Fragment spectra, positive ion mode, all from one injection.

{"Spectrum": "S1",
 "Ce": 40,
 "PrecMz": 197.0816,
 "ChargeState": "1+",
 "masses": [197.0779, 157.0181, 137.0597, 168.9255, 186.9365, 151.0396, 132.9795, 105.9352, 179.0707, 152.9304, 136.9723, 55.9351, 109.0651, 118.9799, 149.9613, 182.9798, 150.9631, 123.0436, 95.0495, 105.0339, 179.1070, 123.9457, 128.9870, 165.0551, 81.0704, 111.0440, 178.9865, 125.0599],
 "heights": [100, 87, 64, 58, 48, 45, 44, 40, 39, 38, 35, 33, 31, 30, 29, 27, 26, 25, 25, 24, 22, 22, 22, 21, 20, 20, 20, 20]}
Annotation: Precursor loses H2O to 179.0707, C2H6O to 151.0396, C2H4O2 to 137.0597. By mass alone: 125.0599 C7H9O2+, 109.0651 C7H9O+, 95.0495 C6H7O+, 81.0704 C6H9+. Formula: undetermined. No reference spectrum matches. The spectrum may be mixed. Eluted at 3.4 min.

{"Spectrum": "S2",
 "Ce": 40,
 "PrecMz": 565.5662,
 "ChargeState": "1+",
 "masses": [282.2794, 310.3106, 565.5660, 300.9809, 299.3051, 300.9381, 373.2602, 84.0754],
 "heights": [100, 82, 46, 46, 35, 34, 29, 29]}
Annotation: Tentatively N-[2-(hexadecanoylamino)ethyl]octadecanamide, CCCCCCCCCCCCCCCCCC(=O)NCCNC(=O)CCCCCCCCCCCCCCC or a related isomer (C36H72N2O2, [M+H]+). Likely class: Fatty Acyls. (p = 0.52). Eluted at 3.4 min.
Structure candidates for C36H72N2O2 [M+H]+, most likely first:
N-[2-(hexadecanoylamino)ethyl]octadecanamide, CCCCCCCCCCCCCCCCCC(=O)NCCNC(=O)CCCCCCCCCCCCCCC, p=0.48
something else, p=0.52
Annotated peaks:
282.2794 C18H36NO+
310.3106 C20H40NO+
565.5660 C36H73N2O2+ precursor

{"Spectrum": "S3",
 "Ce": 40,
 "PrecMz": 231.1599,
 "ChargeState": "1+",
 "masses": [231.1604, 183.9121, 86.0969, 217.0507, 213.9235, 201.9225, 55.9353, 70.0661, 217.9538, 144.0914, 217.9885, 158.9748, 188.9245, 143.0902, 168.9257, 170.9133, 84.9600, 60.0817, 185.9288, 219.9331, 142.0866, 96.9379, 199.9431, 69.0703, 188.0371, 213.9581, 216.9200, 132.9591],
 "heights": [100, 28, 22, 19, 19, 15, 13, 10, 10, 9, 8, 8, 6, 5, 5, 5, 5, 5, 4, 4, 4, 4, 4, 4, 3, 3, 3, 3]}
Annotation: By mass alone: 86.0969 C5H12N+, 70.0661 C4H8N+, 69.0703 C5H9+, 60.0817 C3H10N+. Formula: undetermined. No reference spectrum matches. The spectrum may be mixed. Eluted at 3.4 min.

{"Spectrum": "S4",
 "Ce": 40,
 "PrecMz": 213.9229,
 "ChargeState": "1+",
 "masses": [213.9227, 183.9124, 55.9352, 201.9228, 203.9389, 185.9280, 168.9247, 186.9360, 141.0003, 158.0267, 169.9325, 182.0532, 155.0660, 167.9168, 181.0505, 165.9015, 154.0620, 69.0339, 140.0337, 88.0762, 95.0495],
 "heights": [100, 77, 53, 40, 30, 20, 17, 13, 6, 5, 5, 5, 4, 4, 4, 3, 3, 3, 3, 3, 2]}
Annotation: Reads as inorganic or metal-containing ion. (p = 0.80). Eluted at 3.4 min.

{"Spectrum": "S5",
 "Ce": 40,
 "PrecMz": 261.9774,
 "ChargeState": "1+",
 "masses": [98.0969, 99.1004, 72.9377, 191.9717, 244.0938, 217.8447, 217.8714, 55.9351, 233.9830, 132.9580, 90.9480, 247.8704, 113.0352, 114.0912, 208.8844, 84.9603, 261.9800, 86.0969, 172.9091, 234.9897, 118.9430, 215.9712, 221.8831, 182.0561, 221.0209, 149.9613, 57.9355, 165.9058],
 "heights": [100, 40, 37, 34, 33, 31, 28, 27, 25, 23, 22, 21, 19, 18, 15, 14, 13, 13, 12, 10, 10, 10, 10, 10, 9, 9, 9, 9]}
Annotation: Reads as inorganic or metal-containing ion. (p = 0.80) The spectrum may be mixed. Eluted at 3.4 min.

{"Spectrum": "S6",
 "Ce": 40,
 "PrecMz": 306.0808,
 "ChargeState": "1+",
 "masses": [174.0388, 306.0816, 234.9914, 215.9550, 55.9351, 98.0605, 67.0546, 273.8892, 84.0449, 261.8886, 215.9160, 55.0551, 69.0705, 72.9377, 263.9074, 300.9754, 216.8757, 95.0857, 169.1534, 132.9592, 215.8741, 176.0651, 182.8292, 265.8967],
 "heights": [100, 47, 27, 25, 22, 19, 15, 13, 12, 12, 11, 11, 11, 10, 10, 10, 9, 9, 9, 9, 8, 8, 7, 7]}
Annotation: Precursor loses C5H8O4 to 174.0388. By mass alone: 98.0605 C5H8NO+, 95.0857 C7H11+, 84.0449 C4H6NO+, 69.0705 C5H9+, 67.0546 C5H7+, 55.0551 C4H7+. Formula: undetermined. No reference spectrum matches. The spectrum may be mixed. Eluted at 3.4 min.

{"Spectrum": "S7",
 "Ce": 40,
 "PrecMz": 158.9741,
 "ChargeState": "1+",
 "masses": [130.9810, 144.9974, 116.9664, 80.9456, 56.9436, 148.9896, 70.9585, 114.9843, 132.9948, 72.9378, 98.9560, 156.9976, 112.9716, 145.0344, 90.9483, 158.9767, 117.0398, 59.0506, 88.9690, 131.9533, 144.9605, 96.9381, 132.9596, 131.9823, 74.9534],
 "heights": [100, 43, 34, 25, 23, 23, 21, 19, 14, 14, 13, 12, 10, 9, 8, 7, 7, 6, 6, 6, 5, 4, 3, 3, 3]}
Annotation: Reads as inorganic or metal-containing ion. (p = 0.80). Eluted at 3.4 min.

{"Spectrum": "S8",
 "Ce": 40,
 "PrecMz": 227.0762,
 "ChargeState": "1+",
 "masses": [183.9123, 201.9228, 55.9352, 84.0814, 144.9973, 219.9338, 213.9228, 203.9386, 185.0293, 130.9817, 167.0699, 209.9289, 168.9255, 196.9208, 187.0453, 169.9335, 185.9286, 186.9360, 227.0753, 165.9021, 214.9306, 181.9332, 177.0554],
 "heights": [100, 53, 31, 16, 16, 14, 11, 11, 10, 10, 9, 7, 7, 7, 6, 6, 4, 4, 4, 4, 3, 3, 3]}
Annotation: Formula: undetermined. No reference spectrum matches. The spectrum may be mixed. Eluted at 3.4 min.

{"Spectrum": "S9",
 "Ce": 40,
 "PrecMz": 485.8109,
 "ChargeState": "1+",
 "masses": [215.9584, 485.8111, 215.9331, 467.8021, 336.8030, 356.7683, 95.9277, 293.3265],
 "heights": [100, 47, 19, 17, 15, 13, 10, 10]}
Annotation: Reads as inorganic or metal-containing ion. (p = 0.65). Eluted at 3.4 min.

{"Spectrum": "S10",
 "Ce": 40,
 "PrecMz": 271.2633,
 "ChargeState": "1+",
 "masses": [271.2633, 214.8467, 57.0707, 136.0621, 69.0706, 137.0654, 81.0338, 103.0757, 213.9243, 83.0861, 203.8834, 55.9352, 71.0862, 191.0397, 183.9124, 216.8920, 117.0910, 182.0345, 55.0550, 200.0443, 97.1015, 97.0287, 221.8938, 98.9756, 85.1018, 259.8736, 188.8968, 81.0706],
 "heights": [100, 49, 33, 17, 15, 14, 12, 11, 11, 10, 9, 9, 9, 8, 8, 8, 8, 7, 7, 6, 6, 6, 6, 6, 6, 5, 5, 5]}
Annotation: Ion C17H35O2+, likely [M+H]+ of C17H34O2; structure open. Eluted at 3.4 min.

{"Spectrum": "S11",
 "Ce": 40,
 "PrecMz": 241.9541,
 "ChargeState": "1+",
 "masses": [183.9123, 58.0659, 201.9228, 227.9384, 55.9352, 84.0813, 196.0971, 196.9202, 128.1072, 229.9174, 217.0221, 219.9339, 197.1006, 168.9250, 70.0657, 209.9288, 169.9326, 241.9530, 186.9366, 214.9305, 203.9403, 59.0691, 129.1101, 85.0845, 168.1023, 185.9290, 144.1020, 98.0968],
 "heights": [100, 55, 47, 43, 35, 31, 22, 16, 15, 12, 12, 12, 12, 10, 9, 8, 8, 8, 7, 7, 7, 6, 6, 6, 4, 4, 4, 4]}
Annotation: Reads as iron adduct ion (FeC4H10O6S+). (p = 0.90) The spectrum may be mixed. Eluted at 3.4 min.

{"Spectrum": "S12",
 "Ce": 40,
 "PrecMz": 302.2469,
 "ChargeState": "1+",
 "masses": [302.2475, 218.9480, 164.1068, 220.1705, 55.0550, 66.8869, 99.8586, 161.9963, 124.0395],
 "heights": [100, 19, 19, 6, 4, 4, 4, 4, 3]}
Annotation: Ion formula C20H32NO+; adduct and structure open. This scan alone may not settle the call. Eluted at 3.4 min.

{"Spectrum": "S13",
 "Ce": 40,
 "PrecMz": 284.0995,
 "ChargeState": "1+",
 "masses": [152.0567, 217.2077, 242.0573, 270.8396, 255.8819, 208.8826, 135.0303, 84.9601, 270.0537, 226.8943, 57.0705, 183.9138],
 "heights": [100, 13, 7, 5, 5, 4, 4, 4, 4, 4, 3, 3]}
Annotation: Ion C10H14N5O5+, likely [M+H]+ of C10H13N5O5; structure open. This ion alone may not settle the call. (p = 0.90). Eluted at 3.4 min.
Annotated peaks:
135.0303 C5H3N4O+
152.0567 C5H6N5O+

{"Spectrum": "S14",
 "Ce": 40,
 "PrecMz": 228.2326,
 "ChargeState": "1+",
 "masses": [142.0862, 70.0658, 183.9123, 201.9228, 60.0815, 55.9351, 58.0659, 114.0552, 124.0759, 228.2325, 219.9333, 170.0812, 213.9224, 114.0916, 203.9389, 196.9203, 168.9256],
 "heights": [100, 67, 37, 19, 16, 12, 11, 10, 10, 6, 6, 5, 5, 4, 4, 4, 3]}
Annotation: By mass alone: 70.0658 C4H8N+, 60.0815 C3H10N+, 58.0659 C3H8N+. Formula: undetermined. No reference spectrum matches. The spectrum may be mixed. Eluted at 3.4 min.

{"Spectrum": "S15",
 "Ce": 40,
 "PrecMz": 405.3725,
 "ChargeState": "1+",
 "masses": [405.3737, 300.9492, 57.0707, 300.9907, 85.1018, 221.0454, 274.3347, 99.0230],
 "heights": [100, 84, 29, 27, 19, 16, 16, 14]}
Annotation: Ion formula probably C27H49O2+. This scan alone may not settle the call. Eluted at 3.4 min.

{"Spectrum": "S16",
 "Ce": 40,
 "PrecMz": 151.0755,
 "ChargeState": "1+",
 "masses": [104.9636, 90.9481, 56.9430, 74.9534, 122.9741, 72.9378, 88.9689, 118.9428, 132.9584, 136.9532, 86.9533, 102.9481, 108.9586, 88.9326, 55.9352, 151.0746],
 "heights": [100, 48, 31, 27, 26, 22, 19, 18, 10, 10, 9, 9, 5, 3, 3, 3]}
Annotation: Reads as inorganic or metal-containing ion. (p = 0.80) The spectrum may be mixed. Eluted at 3.4 min.

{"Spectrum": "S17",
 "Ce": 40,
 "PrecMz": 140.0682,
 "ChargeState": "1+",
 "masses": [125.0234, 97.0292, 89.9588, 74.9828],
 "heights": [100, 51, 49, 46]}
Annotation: Ion formula probably C5H11NNaO2+. May be an in-source fragment. Much of the strong signal is not assigned to this ion. Eluted at 3.4 min.

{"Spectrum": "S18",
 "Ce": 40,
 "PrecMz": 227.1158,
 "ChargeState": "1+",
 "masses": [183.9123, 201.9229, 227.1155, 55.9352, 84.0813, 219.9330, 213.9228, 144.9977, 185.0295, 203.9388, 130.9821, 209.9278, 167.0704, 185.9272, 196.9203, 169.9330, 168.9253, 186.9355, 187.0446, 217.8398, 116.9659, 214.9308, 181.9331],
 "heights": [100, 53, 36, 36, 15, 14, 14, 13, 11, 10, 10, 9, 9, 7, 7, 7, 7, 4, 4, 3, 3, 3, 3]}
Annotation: Ion formula C12H16N2NaO+; adduct and structure open. This ion alone may not settle the call. Much of the strong signal is not assigned to this ion. The spectrum may be mixed. Eluted at 3.4 min.

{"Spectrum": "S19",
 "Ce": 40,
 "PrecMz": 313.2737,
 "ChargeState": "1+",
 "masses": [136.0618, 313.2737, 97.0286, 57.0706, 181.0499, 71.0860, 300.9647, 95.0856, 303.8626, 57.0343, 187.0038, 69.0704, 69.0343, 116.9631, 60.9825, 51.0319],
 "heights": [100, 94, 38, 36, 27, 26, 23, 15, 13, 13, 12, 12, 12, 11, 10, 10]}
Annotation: Ion formula probably C19H37O3+. This scan alone may not settle the call. Eluted at 3.4 min.

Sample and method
Species: Triticum aestivum
Acquired on: Thermo Q Exactive HF-X Orbitrap
Extract: 80% methanol
Material: grain
Method: positive polarity, C18
Strain: Zhengmai 7698
Run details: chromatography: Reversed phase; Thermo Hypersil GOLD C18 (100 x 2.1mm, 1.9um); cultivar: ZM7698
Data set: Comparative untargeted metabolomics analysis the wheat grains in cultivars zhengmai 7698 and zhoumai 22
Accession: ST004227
